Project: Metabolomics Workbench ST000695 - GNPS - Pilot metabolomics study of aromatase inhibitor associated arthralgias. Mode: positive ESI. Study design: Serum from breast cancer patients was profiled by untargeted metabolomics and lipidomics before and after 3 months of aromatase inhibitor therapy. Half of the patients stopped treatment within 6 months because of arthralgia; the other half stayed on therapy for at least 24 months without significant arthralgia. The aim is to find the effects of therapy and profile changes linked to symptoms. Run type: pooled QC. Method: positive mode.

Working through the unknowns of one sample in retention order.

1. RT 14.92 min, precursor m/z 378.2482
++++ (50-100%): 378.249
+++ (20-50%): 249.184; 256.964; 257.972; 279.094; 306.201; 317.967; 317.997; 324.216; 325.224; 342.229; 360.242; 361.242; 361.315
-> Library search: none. Formula: undetermined. Losses from the precursor: 2 H2O to 342.229, 3 H2O to 324.216.

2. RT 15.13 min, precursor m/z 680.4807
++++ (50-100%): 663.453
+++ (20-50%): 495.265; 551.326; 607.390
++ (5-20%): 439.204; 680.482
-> Likely Tris(2,4-di-tert-butylphenyl)phosphate, CC(C)(C)c1ccc(OP(=O)(Oc2ccc(C(C)(C)C)cc2C(C)(C)C)Oc2ccc(C(C)(C)C)cc2C(C)(C)C)c(C(C)(C)C)c1 or a close isomer (C42H63O4P, [M+NH4]+). Class: Organic phosphoric acids and derivatives.
Ranked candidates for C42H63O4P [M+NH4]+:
- 41% Tris(2,4-di-tert-butylphenyl)phosphate, CC(C)(C)c1ccc(OP(=O)(Oc2ccc(C(C)(C)C)cc2C(C)(C)C)Oc2ccc(C(C)(C)C)cc2C(C)(C)C)c(C(C)(C)C)c1
- 4% tris(3,5-ditert-butylphenyl) phosphate, CC(C)(C)c1cc(OP(=O)(Oc2cc(C(C)(C)C)cc(C(C)(C)C)c2)Oc2cc(C(C)(C)C)cc(C(C)(C)C)c2)cc(C(C)(C)C)c1
- 55% not listed
Peak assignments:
- m/z 439.204 C26H32O4P+
- m/z 495.265 C30H40O4P+
- m/z 551.326 C34H48O4P+
- m/z 607.390 C38H56O4P+
- m/z 663.453 C42H64O4P+
- m/z 680.482 C42H67NO4P+ precursor

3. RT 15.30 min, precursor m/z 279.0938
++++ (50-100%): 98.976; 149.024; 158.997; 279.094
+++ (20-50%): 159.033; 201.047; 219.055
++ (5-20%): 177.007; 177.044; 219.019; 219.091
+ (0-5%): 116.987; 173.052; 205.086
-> The ion is C18H16OP+. Some main peaks are unassigned, so the spectrum may be mixed.

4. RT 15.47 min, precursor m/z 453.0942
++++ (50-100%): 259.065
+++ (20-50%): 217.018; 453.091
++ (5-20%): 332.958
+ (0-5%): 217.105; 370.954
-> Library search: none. Candidate ion formulas, none certain: C19H21N2O9S+, score 0.13.

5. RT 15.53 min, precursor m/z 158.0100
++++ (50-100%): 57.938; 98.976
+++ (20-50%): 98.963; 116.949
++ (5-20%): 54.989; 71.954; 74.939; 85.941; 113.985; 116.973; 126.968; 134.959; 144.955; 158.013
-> Reads as inorganic or metal-containing ion.

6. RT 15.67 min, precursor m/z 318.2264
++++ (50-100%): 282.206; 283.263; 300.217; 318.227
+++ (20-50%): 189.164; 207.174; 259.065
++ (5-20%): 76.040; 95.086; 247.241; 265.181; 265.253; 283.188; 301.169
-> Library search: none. Formula: undetermined. Losses from the precursor: H2O to 300.217, 2 H2O to 282.206. Small ions: 95.086 C7H11+.

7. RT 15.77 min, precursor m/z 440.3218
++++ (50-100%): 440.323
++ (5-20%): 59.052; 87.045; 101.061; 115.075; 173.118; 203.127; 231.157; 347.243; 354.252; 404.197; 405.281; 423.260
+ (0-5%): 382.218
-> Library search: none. Formula: undetermined. Small ions: 101.061 C5H9O2+, 87.045 C4H7O2+.

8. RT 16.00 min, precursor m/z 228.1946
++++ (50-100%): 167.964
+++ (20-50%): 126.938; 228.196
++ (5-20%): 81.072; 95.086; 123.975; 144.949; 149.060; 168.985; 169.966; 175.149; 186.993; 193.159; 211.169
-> The ion is C13H26NO2+. Some main peaks are unassigned, so the spectrum may be mixed.

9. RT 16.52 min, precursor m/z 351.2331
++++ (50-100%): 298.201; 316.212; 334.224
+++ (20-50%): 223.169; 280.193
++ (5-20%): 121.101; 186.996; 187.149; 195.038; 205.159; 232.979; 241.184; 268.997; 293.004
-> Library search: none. Formula: undetermined. Small ions: 121.101 C9H13+.

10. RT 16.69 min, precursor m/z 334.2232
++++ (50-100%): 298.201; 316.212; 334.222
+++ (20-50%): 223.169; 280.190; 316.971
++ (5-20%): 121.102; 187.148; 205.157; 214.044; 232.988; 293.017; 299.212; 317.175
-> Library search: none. Formula: undetermined. Small ions: 121.102 C9H13+.

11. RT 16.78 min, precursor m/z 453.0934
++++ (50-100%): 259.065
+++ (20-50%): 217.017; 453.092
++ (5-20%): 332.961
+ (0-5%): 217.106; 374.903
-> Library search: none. Candidate ion formulas, none certain: C14H23N4O9P2+, score 0.15.

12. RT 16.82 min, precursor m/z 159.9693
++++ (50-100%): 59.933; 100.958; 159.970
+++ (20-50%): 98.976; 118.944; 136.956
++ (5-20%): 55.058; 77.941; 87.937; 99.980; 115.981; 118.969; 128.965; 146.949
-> Reads as inorganic or metal-containing ion.

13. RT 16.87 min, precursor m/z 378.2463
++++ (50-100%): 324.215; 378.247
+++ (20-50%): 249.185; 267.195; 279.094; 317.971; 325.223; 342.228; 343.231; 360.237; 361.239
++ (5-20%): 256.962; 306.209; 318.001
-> Ion C18H36NO7+, likely [M+H]+ of C18H35NO7; structure open.

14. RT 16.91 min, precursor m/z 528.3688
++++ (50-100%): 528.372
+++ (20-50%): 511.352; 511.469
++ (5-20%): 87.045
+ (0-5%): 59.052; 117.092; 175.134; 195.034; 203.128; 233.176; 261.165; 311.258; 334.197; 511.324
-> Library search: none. Formula: undetermined. Small ions: 117.092 C6H13O2+.

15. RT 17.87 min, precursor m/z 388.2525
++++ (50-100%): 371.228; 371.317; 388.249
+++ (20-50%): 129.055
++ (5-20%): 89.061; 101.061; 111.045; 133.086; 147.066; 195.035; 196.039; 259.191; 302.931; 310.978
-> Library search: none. Formula: undetermined. Losses from the precursor: NH3 to 371.228. Small ions: 133.086 C6H13O3+. Commonly read as 133.086 (polyethylene glycol unit), though other structures fit.

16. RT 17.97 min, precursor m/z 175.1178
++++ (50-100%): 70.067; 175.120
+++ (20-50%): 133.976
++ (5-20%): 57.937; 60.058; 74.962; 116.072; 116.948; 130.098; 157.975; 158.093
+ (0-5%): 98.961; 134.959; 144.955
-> Tentative composition C6H15N4O2+. This scan alone may not settle the call.

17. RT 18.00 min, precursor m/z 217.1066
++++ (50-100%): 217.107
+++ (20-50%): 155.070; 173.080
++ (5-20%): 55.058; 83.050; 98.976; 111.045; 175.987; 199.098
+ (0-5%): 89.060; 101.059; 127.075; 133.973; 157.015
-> Tentatively Lactone G (AA-DEG), O=C1CCCCC(=O)OCCOCCO1 or a related isomer (C10H16O5, [M+H]+).
Ranked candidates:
- 29% Lactone G (AA-DEG), O=C1CCCCC(=O)OCCOCCO1 as [M+H]+
- 21% bis(2-hydroxyethyl) hexanedioate, O=C(CCCCC(=O)OCCO)OCCO as [M+H-H2O]+
- 50% not listed
Peak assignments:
- m/z 83.050 C5H7O+
- m/z 89.060 C4H9O2+
- m/z 101.059 C5H9O2+
- m/z 111.045 C6H7O2+
- m/z 127.075 C7H11O2+
- m/z 155.070 C8H11O3+
- m/z 173.080 C8H13O4+
- m/z 217.107 C10H17O5+ precursor

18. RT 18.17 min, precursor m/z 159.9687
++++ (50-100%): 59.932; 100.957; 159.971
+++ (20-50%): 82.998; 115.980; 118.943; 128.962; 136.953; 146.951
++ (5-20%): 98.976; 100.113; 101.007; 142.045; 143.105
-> Reads as inorganic or metal-containing ion.

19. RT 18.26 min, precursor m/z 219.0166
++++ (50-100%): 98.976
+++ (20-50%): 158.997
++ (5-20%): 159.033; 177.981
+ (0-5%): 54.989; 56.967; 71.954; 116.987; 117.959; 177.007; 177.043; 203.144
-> Reads as metal adduct ion.

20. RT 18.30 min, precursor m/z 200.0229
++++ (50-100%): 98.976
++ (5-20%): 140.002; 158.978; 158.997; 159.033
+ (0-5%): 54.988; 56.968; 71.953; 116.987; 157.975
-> Likely calcium adduct ion: CaC6H10NO4+.

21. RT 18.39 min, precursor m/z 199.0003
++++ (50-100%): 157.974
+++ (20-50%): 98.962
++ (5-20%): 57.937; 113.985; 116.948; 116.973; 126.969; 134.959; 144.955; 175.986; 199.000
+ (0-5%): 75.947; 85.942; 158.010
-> Reads as inorganic or metal-containing ion.
